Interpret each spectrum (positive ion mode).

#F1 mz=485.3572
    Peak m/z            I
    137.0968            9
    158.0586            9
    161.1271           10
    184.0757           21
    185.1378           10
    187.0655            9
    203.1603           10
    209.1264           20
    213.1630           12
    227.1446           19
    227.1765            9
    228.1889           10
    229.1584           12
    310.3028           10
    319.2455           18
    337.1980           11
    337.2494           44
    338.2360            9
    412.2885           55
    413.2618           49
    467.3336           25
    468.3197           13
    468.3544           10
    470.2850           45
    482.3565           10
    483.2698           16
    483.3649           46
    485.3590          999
By mass alone: 137.0968 C9H13O+. Retention time: 7.5 min.

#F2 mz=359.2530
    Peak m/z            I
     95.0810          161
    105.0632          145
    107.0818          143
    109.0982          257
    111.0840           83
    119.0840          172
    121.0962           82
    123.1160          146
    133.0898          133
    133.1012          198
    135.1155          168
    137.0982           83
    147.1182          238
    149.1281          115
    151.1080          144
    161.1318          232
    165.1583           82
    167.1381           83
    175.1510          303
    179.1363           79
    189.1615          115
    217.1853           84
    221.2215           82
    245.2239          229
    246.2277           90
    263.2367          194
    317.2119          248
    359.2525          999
Ion formula probably C21H36NaO3+. This ion alone may not settle the call. Retention time: 7.5 min.
Annotated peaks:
  m/z 123.1160 C9H15+
  m/z 133.1012 C10H13+
  m/z 135.1155 C10H15+
  m/z 151.1080 C8H16NaO+
  m/z 161.1318 C12H17+
  m/z 263.2367 C18H31O+

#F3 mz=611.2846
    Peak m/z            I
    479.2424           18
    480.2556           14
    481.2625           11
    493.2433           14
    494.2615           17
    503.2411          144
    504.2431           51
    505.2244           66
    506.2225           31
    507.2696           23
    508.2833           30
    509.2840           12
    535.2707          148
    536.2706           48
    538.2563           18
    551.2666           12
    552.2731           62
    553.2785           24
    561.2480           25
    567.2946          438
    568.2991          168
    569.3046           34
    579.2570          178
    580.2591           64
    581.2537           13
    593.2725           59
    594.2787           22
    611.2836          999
Ion C35H39N4O6+, likely [M+H]+ of C35H38N4O6; structure open. Likely class: Tetrapyrroles and derivatives. Retention time: 7.6 min.
Structure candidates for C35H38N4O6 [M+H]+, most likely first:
  CCC1c2cc3[nH]c4c(c3C)C(=O)C(C(=O)O)c4c3nc(cc4[nH]c(cc(n2)C1C)c(C(C)=O)c4C)C(C)C3CCC(=O)OC 23%
  none of these 77%
Annotated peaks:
  m/z 479.2424 C30H31N4O2+
  m/z 505.2244 C31H29N4O3+
  m/z 506.2225 C28H32N3O6+
  m/z 508.2833 C34H38NO3+
  m/z 535.2707 C33H35N4O3+
  m/z 538.2563 C34H36NO5+
  m/z 561.2480 C34H33N4O4+
  m/z 567.2946 C34H39N4O4+
  m/z 579.2570 C34H35N4O5+
  m/z 593.2725 C35H37N4O5+
  m/z 611.2836 C35H39N4O6+ precursor

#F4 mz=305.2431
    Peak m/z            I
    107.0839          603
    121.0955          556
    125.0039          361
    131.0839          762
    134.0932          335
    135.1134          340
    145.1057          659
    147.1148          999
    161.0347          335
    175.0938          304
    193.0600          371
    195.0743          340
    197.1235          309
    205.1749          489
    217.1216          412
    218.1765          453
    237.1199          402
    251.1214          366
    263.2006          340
Ion formula probably C18H34NaO2+. This ion alone may not settle the call. Retention time: 7.6 min.

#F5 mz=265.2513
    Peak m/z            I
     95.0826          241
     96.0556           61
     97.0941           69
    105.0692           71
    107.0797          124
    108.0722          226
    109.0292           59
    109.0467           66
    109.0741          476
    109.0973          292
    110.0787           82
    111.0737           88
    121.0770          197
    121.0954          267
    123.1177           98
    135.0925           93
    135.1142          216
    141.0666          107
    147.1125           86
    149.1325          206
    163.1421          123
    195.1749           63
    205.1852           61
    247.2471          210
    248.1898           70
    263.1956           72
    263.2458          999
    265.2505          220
Ion formula probably C18H33O+. The call may need more than this one scan. Much of the strong signal is not assigned to this ion. Retention time: 7.6 min.

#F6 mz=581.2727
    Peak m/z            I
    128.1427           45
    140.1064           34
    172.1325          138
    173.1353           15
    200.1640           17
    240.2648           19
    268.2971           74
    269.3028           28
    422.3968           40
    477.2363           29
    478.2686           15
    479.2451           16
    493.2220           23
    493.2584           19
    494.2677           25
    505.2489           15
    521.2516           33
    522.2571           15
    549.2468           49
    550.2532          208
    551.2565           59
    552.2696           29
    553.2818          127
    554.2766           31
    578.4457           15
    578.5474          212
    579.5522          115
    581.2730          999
Ion C34H37N4O5+, likely [M+H]+ of C34H36N4O5; structure open. This scan alone may not settle the call. Retention time: 7.8 min.
Structure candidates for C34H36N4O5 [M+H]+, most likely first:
  C=CC1=C(C)c2cc3nc(c4c5[nH]c(cc6[nH]c(cc1n2)C(C)C6CC)c(C)c5C(=O)OC4=O)C(CCC(=O)OC)C3C 21%
  C=Cc1c2[nH]c(c1C)C=C1NC(=C3CC(=O)OC(=O)c4c3[nH]c(c4C)C=c3[nH]c(c(C)c3CC)=C2)C(CCC(=O)O)C1C 9%
  C=Cc1c2[nH]c(c1C)C=C1NC(=C3c4[nH]c(c(C)c4C(=O)C3C(=O)O)C=c3[nH]c(c(C)c3CC)=C2)C(CCC(=O)O)C1C 3%
  none of these 67%
Annotated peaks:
  m/z 128.1427 C8H18N+
  m/z 140.1064 C8H14NO+
  m/z 172.1325 C9H18NO2+
  m/z 200.1640 C11H22NO2+
  m/z 479.2451 C30H31N4O2+
  m/z 493.2220 C30H29N4O3+
  m/z 493.2584 C31H33N4O2+
  m/z 494.2677 C33H36NO3+
  m/z 505.2489 C33H33N2O3+
  m/z 521.2516 C32H33N4O3+
  m/z 549.2468 C33H33N4O4+
  m/z 553.2818 C33H37N4O4+
  m/z 581.2730 C34H37N4O5+ precursor

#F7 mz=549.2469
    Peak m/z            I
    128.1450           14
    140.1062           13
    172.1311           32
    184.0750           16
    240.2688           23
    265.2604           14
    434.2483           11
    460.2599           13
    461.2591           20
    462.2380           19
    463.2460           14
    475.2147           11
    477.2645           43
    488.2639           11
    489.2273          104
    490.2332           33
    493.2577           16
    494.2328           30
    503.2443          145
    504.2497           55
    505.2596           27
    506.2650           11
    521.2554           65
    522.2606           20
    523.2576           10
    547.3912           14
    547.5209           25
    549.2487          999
Formula candidates: C20H41N2O15+, score 0.20. Losses from the precursor: C2H4O2 to 489.2273. Retention time: 7.9 min.

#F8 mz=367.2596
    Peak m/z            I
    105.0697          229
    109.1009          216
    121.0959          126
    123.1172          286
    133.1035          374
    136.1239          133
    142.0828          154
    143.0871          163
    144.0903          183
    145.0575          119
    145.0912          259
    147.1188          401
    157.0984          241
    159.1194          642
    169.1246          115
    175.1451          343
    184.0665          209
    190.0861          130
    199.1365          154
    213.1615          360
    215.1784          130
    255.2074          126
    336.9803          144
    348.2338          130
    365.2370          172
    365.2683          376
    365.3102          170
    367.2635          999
Ion formula C23H36NaO2+; adduct and structure open. This ion alone may not settle the call. Retention time: 8.1 min.

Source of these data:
Source given for the study: animalia
Instrument: maXis
Preparation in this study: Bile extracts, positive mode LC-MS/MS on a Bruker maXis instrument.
Material: bile
Method: positive mode LC-MS/MS, maXis
Dataset: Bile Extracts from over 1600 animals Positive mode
